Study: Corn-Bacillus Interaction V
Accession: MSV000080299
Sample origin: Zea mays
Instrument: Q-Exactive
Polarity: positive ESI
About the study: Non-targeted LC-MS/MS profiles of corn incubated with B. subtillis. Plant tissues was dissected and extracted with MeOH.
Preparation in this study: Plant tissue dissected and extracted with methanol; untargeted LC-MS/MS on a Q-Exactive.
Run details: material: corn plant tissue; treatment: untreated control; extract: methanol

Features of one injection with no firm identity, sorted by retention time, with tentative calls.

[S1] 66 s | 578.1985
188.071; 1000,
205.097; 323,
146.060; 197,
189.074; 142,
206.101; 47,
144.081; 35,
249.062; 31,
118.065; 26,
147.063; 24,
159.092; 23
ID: Formula: undetermined. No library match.

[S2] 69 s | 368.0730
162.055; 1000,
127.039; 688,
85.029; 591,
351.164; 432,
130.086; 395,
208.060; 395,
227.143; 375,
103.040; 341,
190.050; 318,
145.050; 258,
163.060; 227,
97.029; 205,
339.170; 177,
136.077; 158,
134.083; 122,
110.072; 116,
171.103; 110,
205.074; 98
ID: Tentative composition C14H19KNO8+. Another ion of the same compound would help confirm this. Confidence 0.53.
Peaks:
- 208.060 = C10H10NO4+
- 190.050 = C10H8NO3+
- 171.103 = C12H13N+•
- 162.055 = C9H8NO2+
- 145.050 = C6H9O4+
- 130.086 = C6H12NO2+
- 127.039 = C6H7O3+
- 97.029 = C5H5O2+
- 85.029 = C4H5O2+

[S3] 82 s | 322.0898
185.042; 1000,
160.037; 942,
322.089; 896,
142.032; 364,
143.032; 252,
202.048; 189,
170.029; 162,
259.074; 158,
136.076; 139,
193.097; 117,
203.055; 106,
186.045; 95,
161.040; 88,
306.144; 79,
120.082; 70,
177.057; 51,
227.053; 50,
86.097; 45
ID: Tentatively anthraniloyl-O-glucose, Nc1ccccc1C(=O)OC1OC(CO)C(O)C(O)C1O or a related isomer (C13H17NO7, [M+Na]+). Confidence 0.51.
Peaks:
- 322.089 = precursor
- 227.053 = C8H12NaO6+ loss of C5H5NO
- 203.055 = C8H11O6+
- 202.048 = C9H9NNaO3+
- 185.042 = C6H10NaO5+
- 170.029 = C3H8NO7+
- 160.037 = C7H7NNaO2+
- 143.032 = C4H8NaO4+
- 136.076 = C8H10NO+
- 86.097 = C5H12N+
Ranked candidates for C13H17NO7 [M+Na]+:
- anthraniloyl-O-glucose, Nc1ccccc1C(=O)OC1OC(CO)C(O)C(O)C1O 0.29
- O=C(Nc1ccccc1)OC1OC(CO)C(O)C(O)C1O 0.05
- something else 0.66

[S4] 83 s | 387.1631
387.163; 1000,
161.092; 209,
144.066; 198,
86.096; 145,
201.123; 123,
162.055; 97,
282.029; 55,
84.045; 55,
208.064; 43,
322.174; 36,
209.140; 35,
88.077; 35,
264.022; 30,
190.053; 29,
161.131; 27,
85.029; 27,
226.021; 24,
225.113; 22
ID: Small ions: 144.066 C6H10NO3+, 88.077 C4H10NO+, 86.096 C5H12N+, 84.045 C4H6NO+. Often a marker: 86.096 (leucine or isoleucine immonium), 84.045 (glutamate or glutamine fragment); isomers are possible. Formula: undetermined. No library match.

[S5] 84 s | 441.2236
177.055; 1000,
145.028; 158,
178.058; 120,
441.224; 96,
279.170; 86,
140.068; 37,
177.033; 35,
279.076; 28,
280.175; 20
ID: Tentative composition C21H33N2O8+. Confidence 0.68.
Peaks:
- 441.224 = precursor
- 279.170 = C15H23N2O3+
- 177.055 = C10H9O3+
- 145.028 = C9H5O2+

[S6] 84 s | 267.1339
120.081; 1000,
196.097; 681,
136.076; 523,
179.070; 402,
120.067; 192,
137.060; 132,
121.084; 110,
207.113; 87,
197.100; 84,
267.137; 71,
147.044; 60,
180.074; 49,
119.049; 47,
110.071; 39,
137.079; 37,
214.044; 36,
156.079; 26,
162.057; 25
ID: C13H19N2O4+; most likely C13H18N2O4 as [M+H]+. No structure assigned. Likely class: Carboxylic acids and derivatives. Confidence 0.97.
Peaks:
- 267.137 = precursor
- 207.113 = C11H15N2O2+ loss of C2H4O2
- 196.097 = C10H14NO3+ loss of C3H5NO
- 179.070 = C10H11O3+ loss of C3H8N2O
- 147.044 = C9H7O2+
- 137.060 = C8H9O2+
- 136.076 = C8H10NO+
- 120.081 = C8H10N+
- 119.049 = C8H7O+
Ranked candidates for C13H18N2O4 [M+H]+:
- COC(=O)C(Cc1ccc(O)cc1)NC(=O)C(C)N 0.30
- something else 0.70

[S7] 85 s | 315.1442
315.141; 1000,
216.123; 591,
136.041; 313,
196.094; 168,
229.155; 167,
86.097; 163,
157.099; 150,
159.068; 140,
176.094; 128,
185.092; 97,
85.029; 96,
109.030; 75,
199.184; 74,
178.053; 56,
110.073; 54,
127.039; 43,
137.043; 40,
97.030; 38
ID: Small ions: 86.097 C5H12N+, 85.029 C4H5O2+. Often a marker: 86.097 (leucine or isoleucine immonium); isomers are possible. Formula: undetermined. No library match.

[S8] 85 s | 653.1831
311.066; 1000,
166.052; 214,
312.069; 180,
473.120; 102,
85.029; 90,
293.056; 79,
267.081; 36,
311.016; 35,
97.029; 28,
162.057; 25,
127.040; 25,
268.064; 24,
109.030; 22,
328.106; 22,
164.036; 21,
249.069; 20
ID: Losses from the precursor: C6H12O6 to 473.120. Small ions: 85.029 C4H5O2+. Formula: undetermined. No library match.

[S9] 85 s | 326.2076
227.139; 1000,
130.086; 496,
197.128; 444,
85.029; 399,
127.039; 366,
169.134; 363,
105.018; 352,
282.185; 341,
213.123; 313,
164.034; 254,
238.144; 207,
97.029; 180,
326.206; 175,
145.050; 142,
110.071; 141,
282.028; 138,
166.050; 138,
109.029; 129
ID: Small ions: 105.018 C3H5O4+, 97.029 C5H5O2+, 85.029 C4H5O2+. Formula candidates: C16H28N3O4+ (84% of fragment height). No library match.

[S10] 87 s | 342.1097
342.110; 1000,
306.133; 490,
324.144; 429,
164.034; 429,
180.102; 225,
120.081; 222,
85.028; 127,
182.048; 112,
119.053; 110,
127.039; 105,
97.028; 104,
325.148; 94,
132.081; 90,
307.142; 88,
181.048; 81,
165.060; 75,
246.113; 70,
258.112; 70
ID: Losses from the precursor: HCl to 306.133. Small ions: 132.081 C9H10N+, 127.039 C6H7O3+, 120.081 C8H10N+, 85.028 C4H5O2+. Often a marker: 120.081 (phenylalanine immonium); isomers are possible. Formula: undetermined. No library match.

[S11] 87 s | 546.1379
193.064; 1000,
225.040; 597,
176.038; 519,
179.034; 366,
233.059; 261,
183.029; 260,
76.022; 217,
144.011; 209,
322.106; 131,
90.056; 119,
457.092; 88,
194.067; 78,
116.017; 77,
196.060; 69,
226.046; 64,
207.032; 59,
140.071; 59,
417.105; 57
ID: Small ions: 90.056 C3H8NO2+. Formula candidates: C21H28N3O12S+ (94% of fragment height). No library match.

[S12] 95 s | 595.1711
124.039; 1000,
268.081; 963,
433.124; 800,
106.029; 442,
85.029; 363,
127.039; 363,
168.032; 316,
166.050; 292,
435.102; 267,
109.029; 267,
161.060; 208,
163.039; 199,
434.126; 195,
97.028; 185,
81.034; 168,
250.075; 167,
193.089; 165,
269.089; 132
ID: Small ions: 85.029 C4H5O2+. Formula: undetermined. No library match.

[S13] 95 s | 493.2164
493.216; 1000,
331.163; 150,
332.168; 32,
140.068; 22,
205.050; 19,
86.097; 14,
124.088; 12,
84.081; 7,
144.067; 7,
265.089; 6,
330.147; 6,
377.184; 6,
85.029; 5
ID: Losses from the precursor: C6H10O5 to 331.163. Small ions: 86.097 C5H12N+. Formula: undetermined. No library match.

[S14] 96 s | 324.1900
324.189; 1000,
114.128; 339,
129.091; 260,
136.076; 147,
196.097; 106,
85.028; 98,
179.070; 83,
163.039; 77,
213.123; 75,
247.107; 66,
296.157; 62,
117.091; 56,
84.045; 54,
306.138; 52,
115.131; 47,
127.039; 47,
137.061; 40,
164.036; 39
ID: Small ions: 117.091 C6H13O2+, 114.128 C7H16N+, 85.028 C4H5O2+, 84.045 C4H6NO+. Often a marker: 84.045 (glutamate or glutamine fragment); isomers are possible. Formula: undetermined. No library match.

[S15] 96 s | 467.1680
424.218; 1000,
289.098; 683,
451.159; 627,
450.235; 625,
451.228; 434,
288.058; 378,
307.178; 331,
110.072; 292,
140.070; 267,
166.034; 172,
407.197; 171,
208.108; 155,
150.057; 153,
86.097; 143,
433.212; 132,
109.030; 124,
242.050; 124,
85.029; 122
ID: Small ions: 86.097 C5H12N+, 85.029 C4H5O2+. Formula: undetermined. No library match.

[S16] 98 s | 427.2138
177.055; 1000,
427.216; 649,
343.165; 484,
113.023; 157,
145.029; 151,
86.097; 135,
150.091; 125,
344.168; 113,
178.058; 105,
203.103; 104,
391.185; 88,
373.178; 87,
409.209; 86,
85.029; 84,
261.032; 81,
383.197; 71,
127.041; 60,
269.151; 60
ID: Small ions: 113.023 C5H5O3+, 86.097 C5H12N+, 85.029 C4H5O2+. Formula: undetermined. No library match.

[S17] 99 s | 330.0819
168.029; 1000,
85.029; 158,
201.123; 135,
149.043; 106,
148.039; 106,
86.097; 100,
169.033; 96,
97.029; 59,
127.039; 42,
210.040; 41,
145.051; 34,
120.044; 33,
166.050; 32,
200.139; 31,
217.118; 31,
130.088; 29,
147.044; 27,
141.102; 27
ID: C13H16NO9+; most likely C13H15NO9 as [M+H]+. No structure assigned. Confidence 0.85.
Peaks:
- 210.040 = C9H8NO5+
- 168.029 = C7H6NO4+
- 148.039 = C8H6NO2+
- 127.039 = C6H7O3+
- 97.029 = C5H5O2+
- 86.097 = C5H12N+
- 85.029 = C4H5O2+

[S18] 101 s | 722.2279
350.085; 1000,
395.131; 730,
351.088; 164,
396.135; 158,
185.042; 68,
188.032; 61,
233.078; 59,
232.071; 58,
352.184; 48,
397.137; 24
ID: Tentative composition C31H41NNaO17+. Confidence 0.77.
Peaks:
- 395.131 = C17H24NaO9+
- 350.085 = C14H17NNaO8+
- 233.078 = C11H14NaO4+
- 188.032 = C8H7NNaO3+
- 185.042 = C6H10NaO5+

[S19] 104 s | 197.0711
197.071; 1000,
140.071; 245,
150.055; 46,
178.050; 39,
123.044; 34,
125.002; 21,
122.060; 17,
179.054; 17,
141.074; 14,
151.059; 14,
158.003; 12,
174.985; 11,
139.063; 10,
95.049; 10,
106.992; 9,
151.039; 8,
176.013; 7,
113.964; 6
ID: Tentative composition C12H9N2O+. Another ion of the same compound would help confirm this.

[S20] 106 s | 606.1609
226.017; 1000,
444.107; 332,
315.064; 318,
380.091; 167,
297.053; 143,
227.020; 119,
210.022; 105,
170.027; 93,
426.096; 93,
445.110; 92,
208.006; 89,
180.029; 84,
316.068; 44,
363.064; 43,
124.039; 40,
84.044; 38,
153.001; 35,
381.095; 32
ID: Tentative composition C23H32N3O14S+. Confidence 0.72.
Peaks:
- 444.107 = C17H22N3O9S+
- 426.096 = C17H20N3O8S+
- 380.091 = C16H18N3O6S+
- 363.064 = C16H15N2O6S+
- 226.017 = C9H8NO4S+
- 210.022 = C9H8NO3S+
- 208.006 = C9H6NO3S+
- 180.029 = C8H6NO4+
- 170.027 = C7H8NO2S+
- 124.039 = C6H6NO2+

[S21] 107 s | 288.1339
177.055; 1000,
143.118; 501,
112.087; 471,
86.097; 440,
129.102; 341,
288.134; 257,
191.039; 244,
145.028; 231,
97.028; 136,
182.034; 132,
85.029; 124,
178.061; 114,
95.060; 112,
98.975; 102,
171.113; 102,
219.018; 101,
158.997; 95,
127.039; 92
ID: Tentative composition C15H18N3O3+. Confidence 0.51.
Peaks:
- 288.134 = precursor
- 178.061 = C8H8N3O2+
- 177.055 = C10H9O3+
- 145.028 = C9H5O2+
- 129.102 = C6H13N2O+
- 127.039 = C6H7O3+
- 112.087 = C5H10N3+
- 97.028 = C5H5O2+
- 95.060 = C5H7N2+
- 86.097 = C5H12N+
- 85.029 = C4H5O2+

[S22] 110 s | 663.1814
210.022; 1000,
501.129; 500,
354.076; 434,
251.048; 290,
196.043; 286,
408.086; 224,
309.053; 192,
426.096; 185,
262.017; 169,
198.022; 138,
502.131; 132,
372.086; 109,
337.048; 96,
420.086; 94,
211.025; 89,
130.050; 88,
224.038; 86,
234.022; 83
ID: Tentative composition C25H35N4O15S+. Confidence 0.81.
Peaks:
- 501.129 = C19H25N4O10S+
- 426.096 = C17H20N3O8S+
- 420.086 = C18H18N3O7S+
- 234.022 = C11H8NO3S+
- 224.038 = C10H10NO3S+
- 210.022 = C9H8NO3S+
- 198.022 = C8H8NO3S+
- 196.043 = C9H10NO2S+
- 130.050 = C5H8NO3+

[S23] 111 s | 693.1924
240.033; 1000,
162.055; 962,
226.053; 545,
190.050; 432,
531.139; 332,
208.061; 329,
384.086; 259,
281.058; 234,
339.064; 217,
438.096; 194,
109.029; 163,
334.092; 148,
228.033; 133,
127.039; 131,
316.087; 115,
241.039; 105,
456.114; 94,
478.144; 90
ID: Losses from the precursor: C6H10O5 to 531.139. Formula: undetermined. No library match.

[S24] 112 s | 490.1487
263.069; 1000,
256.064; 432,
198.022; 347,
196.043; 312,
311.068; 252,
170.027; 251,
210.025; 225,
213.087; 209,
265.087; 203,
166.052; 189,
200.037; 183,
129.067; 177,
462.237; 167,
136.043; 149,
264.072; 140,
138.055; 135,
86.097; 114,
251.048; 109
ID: Likely calcium adduct ion: CaC15H34N2O11S+. Confidence 0.51.

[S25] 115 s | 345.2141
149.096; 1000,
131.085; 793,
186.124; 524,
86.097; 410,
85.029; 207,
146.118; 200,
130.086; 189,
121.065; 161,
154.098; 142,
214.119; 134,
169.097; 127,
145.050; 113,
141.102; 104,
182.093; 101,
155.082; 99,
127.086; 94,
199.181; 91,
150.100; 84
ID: Tentative composition C15H29N4O5+. A better scan would help confirm this. Confidence 0.63.
Peaks:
- 214.119 = C9H16N3O3+
- 199.181 = C11H23N2O+
- 186.124 = C8H16N3O2+
- 182.093 = C8H12N3O2+
- 169.097 = C8H13N2O2+
- 155.082 = C7H11N2O2+
- 154.098 = C7H12N3O+
- 149.096 = C10H13O+
- 146.118 = C7H16NO2+
- 145.050 = C6H9O4+
- 141.102 = C7H13N2O+
- 131.085 = C10H11+
- 130.086 = C6H12NO2+
- 127.086 = C6H11N2O+
- 121.065 = C8H9O+
- 86.097 = C5H12N+
- 85.029 = C4H5O2+
